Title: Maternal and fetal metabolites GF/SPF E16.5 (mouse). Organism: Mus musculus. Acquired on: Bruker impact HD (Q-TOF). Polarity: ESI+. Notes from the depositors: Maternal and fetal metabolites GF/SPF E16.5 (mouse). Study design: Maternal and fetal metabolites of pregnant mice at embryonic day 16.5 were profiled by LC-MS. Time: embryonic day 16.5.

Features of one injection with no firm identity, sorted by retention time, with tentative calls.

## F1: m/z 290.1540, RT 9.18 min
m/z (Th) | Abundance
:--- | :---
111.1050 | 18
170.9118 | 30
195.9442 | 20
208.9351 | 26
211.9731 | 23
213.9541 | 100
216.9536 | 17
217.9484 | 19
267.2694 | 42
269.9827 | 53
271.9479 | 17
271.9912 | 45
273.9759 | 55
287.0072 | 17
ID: No annotation.

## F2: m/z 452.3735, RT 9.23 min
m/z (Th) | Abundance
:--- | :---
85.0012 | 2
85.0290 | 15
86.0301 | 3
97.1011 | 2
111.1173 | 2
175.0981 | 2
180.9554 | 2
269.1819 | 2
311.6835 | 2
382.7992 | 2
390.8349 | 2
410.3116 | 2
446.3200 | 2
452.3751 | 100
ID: Ion formula probably C27H50NO4+.

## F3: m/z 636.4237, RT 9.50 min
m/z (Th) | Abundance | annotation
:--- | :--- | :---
125.0013 | 8 | 
184.0741 | 100 | C5H15NO4P+
185.0757 | 6 | 
215.1323 | 2 | 
233.9287 | 2 | 
237.0979 | 3 | 
341.3071 | 3 | 
455.3605 | 3 | 
465.6647 | 2 | 
475.3358 | 2 | 
636.4258 | 53 | C32H63NO9P+ precursor
ID: Ion C32H63NO9P+, likely [M+H]+ of C32H62NO9P; structure open. Likely class: Glycerophospholipids.

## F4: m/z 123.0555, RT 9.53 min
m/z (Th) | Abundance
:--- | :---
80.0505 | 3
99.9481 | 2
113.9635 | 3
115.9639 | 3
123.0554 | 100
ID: Ion formula probably C6H7N2O+. A better scan would help confirm this.

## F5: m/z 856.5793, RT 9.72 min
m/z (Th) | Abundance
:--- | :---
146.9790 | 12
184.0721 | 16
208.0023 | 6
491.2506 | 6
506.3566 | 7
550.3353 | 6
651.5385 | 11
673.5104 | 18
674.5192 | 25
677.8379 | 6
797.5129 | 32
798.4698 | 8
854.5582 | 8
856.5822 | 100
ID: Ion formula probably C48H84NNaO8P+. A better scan would help confirm this.

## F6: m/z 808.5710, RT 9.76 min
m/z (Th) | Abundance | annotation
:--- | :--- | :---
125.0009 | 6 | C2H6O4P+
184.0739 | 100 | C5H15NO4P+
185.0781 | 4 | 
341.3023 | 2 | 
623.4988 | 2 | 
627.5346 | 9 | C41H71O4+
628.5428 | 4 | C37H75NO4P+
690.4658 | 2 | 
806.5901 | 5 | 
808.5735 | 37 | C42H83NO11P+ precursor
ID: Tentatively CCCCCCCCCCCCCCCC(=O)OCC(COP(=O)([O-])OCC[N+](C)(C)C)OC(=O)CCCCCCCC1OOC(CCCCCCCC)O1 or a related isomer (C42H82NO11P, [M+H]+). Likely class: Glycerophospholipids.

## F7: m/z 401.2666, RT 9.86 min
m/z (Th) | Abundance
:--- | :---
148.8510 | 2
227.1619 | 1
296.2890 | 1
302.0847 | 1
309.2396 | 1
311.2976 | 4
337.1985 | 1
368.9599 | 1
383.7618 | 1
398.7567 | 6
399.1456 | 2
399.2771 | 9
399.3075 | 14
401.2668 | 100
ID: Ion formula probably C23H38NaO4+. This ion alone may not settle the call.

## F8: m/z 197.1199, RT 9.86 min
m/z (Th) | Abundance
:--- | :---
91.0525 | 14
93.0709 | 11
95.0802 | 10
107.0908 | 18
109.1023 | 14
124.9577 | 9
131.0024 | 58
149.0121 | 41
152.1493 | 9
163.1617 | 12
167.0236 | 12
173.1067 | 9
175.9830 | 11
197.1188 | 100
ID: Unknown.

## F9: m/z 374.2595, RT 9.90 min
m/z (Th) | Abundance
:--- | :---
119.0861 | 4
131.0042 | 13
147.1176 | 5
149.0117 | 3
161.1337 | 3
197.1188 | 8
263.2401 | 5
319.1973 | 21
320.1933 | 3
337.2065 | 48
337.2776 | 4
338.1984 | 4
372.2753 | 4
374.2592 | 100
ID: Not annotated.

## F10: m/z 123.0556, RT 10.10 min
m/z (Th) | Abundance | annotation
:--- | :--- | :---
78.0300 | 2 | 
80.0507 | 6 | C5H6N+ (loss of HNCO)
123.0549 | 100 | C6H7N2O+ precursor
ID: Ion C6H7N2O+, likely [M+H]+ of C6H6N2O; structure open. A better scan would help confirm this.
Candidates for C6H6N2O [M+H]+, with the chance of each: 39% Nicotinamide, NC(=O)c1cccnc1 | 9% Isonicotinamide, NC(=O)c1ccncc1 | 5% 4H-pyrrolo[1,2-e][1,2,5]oxadiazine, C1=NOc2cccn2C1 | 47% none of these

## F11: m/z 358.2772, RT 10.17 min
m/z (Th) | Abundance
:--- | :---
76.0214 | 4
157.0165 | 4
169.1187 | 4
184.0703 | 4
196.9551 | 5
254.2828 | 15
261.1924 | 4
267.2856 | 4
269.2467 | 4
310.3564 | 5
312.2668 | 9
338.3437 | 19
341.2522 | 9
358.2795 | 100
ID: Losses from the precursor: NH3 to 341.2522.

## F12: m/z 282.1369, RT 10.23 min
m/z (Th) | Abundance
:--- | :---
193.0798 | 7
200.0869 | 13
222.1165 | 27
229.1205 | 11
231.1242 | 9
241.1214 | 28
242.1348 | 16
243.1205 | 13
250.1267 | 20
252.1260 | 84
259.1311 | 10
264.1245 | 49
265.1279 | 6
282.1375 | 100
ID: Losses from the precursor: CH2O to 252.1260, C2H4O2 to 222.1165.

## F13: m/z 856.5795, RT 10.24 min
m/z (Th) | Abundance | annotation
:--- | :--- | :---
86.0969 | 3 | C5H12N+
146.9826 | 8 | C2H5NaO4P+
184.0750 | 25 | 
513.2307 | 5 | 
651.5367 | 8 | 
673.5150 | 32 | 
674.5208 | 12 | 
675.5357 | 4 | 
797.5089 | 26 | C45H75NaO8P+ (loss of C3H9N)
798.5163 | 11 | 
799.5255 | 3 | C45H77NaO8P+ (loss of C3H7N)
853.5803 | 5 | 
854.5545 | 4 | 
856.5876 | 100 | C48H84NNaO8P+ precursor
ID: Ion C48H84NNaO8P+, likely [M+Na]+ of C48H84NO8P; structure open. Likely class: Glycerophospholipids.

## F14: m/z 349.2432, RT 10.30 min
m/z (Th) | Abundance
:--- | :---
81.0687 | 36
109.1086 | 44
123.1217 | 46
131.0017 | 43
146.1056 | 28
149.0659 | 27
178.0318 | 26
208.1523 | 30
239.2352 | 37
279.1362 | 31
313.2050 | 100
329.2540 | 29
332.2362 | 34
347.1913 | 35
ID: No annotation.

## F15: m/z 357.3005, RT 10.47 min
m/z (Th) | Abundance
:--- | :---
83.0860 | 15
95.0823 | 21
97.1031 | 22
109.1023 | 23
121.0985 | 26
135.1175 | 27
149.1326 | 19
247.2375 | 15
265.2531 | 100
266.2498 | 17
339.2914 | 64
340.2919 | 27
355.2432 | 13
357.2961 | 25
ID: Ranked ion formulas (unconfirmed): C21H41O4+ 0.90. The first would be C21H40O4 as [M+H]+. If C21H41O4+: peaks explained: 339.2914 C21H39O3+, 265.2531 C18H33O+, 149.1326 C11H17+, 135.1175 C10H15+, 109.1023 C8H13+, 83.0860 C6H11+. Losses from the precursor: H2O to 339.2914.

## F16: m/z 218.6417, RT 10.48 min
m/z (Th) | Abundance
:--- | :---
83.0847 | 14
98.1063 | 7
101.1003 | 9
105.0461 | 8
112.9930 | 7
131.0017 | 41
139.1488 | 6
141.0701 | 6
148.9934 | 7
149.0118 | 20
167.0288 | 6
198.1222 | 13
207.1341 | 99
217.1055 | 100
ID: Unassigned.

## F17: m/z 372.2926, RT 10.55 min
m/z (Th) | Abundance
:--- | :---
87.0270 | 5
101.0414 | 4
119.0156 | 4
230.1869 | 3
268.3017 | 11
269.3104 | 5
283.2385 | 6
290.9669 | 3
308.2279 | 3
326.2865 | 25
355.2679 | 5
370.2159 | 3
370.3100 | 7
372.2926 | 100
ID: Ion formula probably C21H42NO2S+. A better scan would help confirm this.

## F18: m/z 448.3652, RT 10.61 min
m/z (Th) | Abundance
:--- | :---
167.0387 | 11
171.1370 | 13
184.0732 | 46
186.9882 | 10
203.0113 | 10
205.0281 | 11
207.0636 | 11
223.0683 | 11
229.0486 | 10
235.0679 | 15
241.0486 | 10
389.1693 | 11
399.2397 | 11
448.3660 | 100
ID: Not annotated.

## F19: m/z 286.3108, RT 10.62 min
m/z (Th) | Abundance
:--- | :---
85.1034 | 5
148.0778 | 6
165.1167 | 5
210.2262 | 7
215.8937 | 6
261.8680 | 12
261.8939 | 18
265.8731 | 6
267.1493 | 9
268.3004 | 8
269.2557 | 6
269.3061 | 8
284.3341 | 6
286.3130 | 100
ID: Ion formula probably C18H40NO+.

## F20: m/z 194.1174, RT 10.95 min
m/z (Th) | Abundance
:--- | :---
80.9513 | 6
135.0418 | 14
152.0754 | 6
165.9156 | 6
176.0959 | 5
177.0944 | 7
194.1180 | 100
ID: Ion formula probably C11H16NO2+.

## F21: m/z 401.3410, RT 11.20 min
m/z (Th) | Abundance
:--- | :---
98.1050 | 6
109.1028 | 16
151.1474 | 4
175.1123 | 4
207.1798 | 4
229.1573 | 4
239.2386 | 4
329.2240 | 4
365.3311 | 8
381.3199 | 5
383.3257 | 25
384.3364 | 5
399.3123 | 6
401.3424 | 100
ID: Ion formula probably C27H45O2+.

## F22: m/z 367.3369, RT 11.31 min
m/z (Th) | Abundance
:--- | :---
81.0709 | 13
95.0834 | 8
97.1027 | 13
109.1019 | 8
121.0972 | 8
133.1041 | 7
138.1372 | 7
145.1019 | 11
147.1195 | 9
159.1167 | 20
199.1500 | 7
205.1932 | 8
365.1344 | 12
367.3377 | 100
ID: Ion formula probably C27H43+.

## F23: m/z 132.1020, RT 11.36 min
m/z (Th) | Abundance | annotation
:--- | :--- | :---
85.9652 | 3 | 
86.0125 | 5 | 
86.0662 | 4 | 
86.0970 | 100 | C5H12N+ (loss of CH2O2)
87.1012 | 5 | 
88.0030 | 3 | 
89.0011 | 4 | 
91.0094 | 4 | 
97.0086 | 4 | 
111.0192 | 19 | 
112.0160 | 12 | 
114.0142 | 3 | 
121.9632 | 3 | 
132.1019 | 72 | C6H14NO2+ precursor
ID: Ion C6H14NO2+, likely [M+H]+ of C6H13NO2; structure open. Likely class: Carboxylic acids and derivatives. A better scan would help confirm this.
Candidates for C6H13NO2 [M+H]+, with the chance of each: 16% Leucine, CC(C)CC(N)C(=O)O | 3% Isoleucine, CCC(C)C(N)C(=O)O | 81% none of these

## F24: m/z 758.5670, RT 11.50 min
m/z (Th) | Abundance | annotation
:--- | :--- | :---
86.0976 | 3 | 
125.0020 | 2 | 
146.9816 | 12 | 
184.0745 | 100 | C5H15NO4P+
185.0779 | 9 | 
186.0804 | 4 | 
551.5131 | 4 | 
552.4998 | 2 | 
573.4814 | 8 | 
697.4872 | 9 | 
755.3923 | 3 | 
755.5114 | 4 | 
756.5522 | 27 | 
758.5652 | 24 | C42H81NO8P+ precursor
ID: Likely the lipid PC 34:2 (C42H80NO8P, [M+H]+). A better scan would help confirm this.

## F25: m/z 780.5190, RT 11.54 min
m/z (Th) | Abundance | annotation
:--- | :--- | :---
146.9815 | 9 | 
184.0732 | 100 | C5H15NO4P+
313.2751 | 7 | C19H37O3+
337.2720 | 5 | 
599.5043 | 8 | C39H67O4+
621.4872 | 47 | C34H70O7P+
622.4896 | 23 | 
623.4849 | 5 | 
762.5054 | 64 | 
763.5191 | 20 | C43H74NO8P+•
764.5170 | 11 | 
777.5627 | 6 | 
778.5715 | 6 | 
780.5140 | 11 | C43H75NO9P+ precursor
ID: Ion formula probably C43H75NO9P+. Likely class: Glycerophospholipids.

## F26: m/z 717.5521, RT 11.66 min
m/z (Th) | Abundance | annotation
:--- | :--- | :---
104.1074 | 3 | 
125.0013 | 4 | 
184.0737 | 100 | C5H15NO4P+
185.0758 | 3 | 
573.4807 | 3 | 
717.5536 | 38 | C39H78N2O7P+ precursor
ID: Ion formula probably C39H78N2O7P+.

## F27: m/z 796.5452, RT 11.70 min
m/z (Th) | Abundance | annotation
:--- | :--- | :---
146.9824 | 19 | C2H5NaO4P+
184.0739 | 76 | 
441.2372 | 5 | 
611.4647 | 11 | 
612.4658 | 5 | 
613.4797 | 31 | 
614.4813 | 11 | 
615.4805 | 6 | 
735.4573 | 8 | 
737.4741 | 42 | C39H71NaO9P+ (loss of C3H9N)
738.4757 | 19 | 
739.4803 | 5 | 
794.5353 | 14 | 
796.5477 | 100 | C42H80NNaO9P+ precursor
ID: Ion formula probably C42H80NNaO9P+.

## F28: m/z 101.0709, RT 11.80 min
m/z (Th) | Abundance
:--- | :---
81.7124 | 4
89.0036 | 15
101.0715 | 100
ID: The ion is C4H9N2O+. A better scan would help confirm this.

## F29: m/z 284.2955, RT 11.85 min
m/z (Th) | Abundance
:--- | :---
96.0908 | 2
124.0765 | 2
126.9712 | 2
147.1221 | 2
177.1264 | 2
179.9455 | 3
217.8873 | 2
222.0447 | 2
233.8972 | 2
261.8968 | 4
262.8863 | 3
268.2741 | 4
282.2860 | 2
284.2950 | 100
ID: Ion formula probably C18H38NO+. A better scan would help confirm this.
